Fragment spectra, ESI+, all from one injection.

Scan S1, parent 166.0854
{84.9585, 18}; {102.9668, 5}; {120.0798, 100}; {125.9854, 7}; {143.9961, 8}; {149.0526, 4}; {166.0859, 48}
[M+H]+ of C9H11NO2, probably Phenylalanine, NC(Cc1ccccc1)C(=O)O. A better scan would help confirm this. Retention 0.9 min.
Ranked candidates for C9H11NO2 [M+H]+: Phenylalanine, NC(Cc1ccccc1)C(=O)O (0.76); other (0.24)
Peaks: m/z 166.0859 C9H12NO2+ precursor; m/z 120.0798 C8H10N+ phenylalanine immonium

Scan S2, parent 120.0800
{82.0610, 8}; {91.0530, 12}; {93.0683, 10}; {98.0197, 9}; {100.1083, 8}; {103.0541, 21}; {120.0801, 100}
The ion is C8H10N+. Retention 1.0 min.

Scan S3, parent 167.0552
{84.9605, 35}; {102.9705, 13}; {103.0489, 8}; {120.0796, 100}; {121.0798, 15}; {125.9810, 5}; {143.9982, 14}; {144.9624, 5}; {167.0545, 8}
Tentative composition C6H7N4O2+. Some main peaks are unassigned, so the spectrum may be mixed. Retention 1.1 min.

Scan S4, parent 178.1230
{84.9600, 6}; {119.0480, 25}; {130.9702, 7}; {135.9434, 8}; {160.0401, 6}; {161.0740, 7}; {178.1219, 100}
Tentative composition C11H16NO+. Retention 1.9 min.

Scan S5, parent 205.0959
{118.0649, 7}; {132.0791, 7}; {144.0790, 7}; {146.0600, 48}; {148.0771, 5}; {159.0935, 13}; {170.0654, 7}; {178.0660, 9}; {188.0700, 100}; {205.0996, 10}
[M+H]+ of C11H12N2O2, probably Tryptophan, NC(Cc1c[nH]c2ccccc12)C(=O)O. Likely class: Indoles and derivatives. Retention 2.1 min.
Ranked candidates for C11H12N2O2 [M+H]+: Tryptophan, NC(Cc1c[nH]c2ccccc12)C(=O)O (0.80); other (0.20)
Peaks: m/z 188.0700 C11H10NO2+ (NH3 lost); m/z 146.0600 C9H8NO+ (C2H5NO lost); m/z 118.0649 C8H8N+ (C3H5NO2 lost)

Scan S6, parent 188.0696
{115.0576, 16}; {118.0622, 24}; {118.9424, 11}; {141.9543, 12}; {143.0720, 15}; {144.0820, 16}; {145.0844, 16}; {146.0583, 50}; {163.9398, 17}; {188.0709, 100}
Tentative composition C11H10NO2+. Some main peaks are unassigned, so the spectrum may be mixed. Retention 2.1 min.

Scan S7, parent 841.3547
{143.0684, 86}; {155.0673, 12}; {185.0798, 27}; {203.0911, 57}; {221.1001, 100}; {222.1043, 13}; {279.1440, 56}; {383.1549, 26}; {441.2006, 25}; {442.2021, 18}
Likely formula C33H60O24 ([M+H]+, ion C33H61O24+). Retention 2.2 min.
Peaks: m/z 383.1549 C15H27O11+; m/z 279.1440 C12H23O7+; m/z 221.1001 C9H17O6+; m/z 203.0911 C9H15O5+; m/z 185.0798 C9H13O4+

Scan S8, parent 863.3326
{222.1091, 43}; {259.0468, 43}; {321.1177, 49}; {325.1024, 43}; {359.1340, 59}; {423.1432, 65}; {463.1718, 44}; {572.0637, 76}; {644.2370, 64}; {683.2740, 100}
Tentative composition C33H60NaO24+. This ion alone may not settle the call. Retention 2.2 min.
Peaks: m/z 683.2740 C27H48NaO18+; m/z 359.1340 C16H23O9+; m/z 321.1177 C13H21O9+

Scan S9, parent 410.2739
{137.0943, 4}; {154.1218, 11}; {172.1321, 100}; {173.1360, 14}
Formula candidates: C23H40NO3S+ 0.10. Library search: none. Retention 2.2 min.

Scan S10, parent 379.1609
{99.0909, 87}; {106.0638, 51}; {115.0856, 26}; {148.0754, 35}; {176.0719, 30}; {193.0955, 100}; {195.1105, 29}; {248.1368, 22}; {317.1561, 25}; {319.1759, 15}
Tentative composition C17H23N4O6+. Retention 2.3 min.
Peaks: m/z 193.0955 C10H13N2O2+; m/z 148.0754 C9H10NO+; m/z 115.0856 C5H11N2O+; m/z 99.0909 C5H11N2+

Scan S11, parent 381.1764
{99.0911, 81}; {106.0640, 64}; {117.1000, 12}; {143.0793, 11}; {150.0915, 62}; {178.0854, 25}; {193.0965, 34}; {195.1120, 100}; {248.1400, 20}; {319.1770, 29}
Likely formula C17H24N4O6 ([M+H]+, ion C17H25N4O6+). Likely class: Polypeptides. A better scan would help confirm this. Retention 2.3 min.
Ranked candidates for C17H24N4O6 [M+H]+: O=C1CCC(C(=O)NCC(=O)N2CCCC2C(=O)N2CCCC2C(=O)O)N1 (in silico) (0.15); other (0.85)
Peaks: m/z 319.1770 C16H23N4O3+ (CH2O3 lost); m/z 195.1120 C10H15N2O2+; m/z 193.0965 C10H13N2O2+; m/z 178.0854 C10H12NO2+; m/z 150.0915 C9H12NO+; m/z 106.0640 C7H8N+; m/z 99.0911 C5H11N2+

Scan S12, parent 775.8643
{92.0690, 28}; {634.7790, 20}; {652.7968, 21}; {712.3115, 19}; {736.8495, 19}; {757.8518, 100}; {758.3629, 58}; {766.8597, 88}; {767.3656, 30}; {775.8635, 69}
Mass differences fit H2O to 757.8518. No confident formula. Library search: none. Retention 2.3 min.

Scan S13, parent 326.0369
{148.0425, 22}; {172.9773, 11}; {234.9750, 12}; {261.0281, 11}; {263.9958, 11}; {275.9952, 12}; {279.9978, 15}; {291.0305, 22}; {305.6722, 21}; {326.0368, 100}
Tentative composition C11H12N5O3S2+. A better scan would help confirm this. Retention 2.3 min.

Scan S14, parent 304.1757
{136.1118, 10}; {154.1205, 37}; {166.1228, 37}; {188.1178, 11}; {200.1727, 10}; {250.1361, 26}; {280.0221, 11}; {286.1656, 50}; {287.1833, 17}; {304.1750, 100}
The ion is C14H26NO6+. A better scan would help confirm this. Retention 2.4 min.

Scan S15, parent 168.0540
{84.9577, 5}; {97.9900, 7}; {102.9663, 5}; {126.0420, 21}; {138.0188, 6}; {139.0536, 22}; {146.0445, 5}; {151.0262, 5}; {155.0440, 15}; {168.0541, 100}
Mass differences fit NH3 to 151.0262. No confident formula. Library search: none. Retention 2.4 min.

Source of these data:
Species: Homo sapiens
Acquired on: maXis
Study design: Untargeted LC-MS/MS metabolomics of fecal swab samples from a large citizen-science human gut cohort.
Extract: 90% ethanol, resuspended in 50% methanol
Material: feces
Dataset: AmericanGut3K dataset
Tags: Fecal
Repository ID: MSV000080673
